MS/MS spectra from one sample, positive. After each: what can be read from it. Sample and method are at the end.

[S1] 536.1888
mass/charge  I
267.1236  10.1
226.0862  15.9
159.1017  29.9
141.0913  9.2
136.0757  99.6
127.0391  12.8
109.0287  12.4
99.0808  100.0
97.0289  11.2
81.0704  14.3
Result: Low-mass fragments fit 141.0913 C8H13O2+, 127.0391 C6H7O3+, 109.0287 C6H5O2+, 99.0808 C6H11O+, 97.0289 C5H5O2+, 81.0704 C6H9+. Formula: undetermined. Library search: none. Retention time: 667 s.

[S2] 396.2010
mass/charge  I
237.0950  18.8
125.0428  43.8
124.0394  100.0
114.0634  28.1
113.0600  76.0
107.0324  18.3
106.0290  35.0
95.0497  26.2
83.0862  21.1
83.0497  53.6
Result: Low-mass fragments fit 124.0394 C6H6NO2+, 113.0600 C6H9O2+, 95.0497 C6H7O+, 83.0862 C6H11+, 83.0497 C5H7O+. Formula candidates: C20H30NO7+, score 0.50. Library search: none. Retention time: 673 s.

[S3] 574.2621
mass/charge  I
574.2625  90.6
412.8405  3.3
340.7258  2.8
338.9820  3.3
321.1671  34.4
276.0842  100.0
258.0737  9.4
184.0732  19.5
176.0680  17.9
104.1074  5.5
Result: Ion C28H41NNaO10+, likely [M+Na]+ of C28H41NO10; structure open. Retention time: 679 s.
Peak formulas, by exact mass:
  104.1074 C5H14NO+
  176.0680 C8H11NNaO2+
  184.0732 C10H11NNaO+
  258.0737 C12H13NNaO4+
  276.0842 C11H16O8+•
  574.2625 precursor

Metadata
Source: Caenorhabditis elegans
Acquired on: Q Exactive HF
This injection: material: worm body (endo-metabolome); genotype: wild type (N2); method: MS2 acquisition: inc1
Study: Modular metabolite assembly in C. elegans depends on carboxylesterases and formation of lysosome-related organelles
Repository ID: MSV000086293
